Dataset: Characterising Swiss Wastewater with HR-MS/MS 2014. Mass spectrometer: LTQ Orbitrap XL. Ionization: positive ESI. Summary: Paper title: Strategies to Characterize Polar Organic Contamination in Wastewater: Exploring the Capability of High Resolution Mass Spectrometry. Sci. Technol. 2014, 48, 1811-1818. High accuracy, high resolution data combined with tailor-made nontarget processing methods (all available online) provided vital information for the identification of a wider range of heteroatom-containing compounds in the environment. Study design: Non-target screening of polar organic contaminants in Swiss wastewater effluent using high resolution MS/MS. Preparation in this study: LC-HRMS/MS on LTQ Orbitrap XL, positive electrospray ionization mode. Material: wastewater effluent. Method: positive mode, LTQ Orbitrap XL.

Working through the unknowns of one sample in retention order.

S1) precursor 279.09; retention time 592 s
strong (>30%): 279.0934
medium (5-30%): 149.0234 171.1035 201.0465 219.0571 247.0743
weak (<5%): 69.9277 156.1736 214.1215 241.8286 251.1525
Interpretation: No confident match or formula.

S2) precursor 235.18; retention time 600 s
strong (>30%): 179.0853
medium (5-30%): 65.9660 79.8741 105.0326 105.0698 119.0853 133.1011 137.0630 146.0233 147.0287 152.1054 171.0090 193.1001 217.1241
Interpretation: Not annotated.

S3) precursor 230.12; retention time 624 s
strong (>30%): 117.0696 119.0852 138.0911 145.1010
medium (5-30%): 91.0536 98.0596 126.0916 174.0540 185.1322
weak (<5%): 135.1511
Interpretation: Unassigned.

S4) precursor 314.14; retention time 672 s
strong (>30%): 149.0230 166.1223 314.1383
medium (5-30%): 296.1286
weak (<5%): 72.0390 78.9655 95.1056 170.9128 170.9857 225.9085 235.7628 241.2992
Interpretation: Unassigned.

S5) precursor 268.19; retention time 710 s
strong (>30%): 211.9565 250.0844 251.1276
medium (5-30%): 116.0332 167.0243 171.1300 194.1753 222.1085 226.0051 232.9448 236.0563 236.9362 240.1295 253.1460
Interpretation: No confident match or formula.

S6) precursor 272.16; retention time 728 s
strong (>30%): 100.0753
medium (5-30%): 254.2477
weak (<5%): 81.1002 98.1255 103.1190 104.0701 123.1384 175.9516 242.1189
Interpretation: Unassigned.

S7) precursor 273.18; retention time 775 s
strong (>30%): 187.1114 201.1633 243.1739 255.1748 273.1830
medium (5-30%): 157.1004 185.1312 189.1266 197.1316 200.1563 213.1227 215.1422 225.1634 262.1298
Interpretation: No annotation.

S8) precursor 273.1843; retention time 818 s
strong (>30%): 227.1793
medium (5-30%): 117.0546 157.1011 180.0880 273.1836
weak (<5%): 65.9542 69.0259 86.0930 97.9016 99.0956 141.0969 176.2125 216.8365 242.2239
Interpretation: Unassigned.
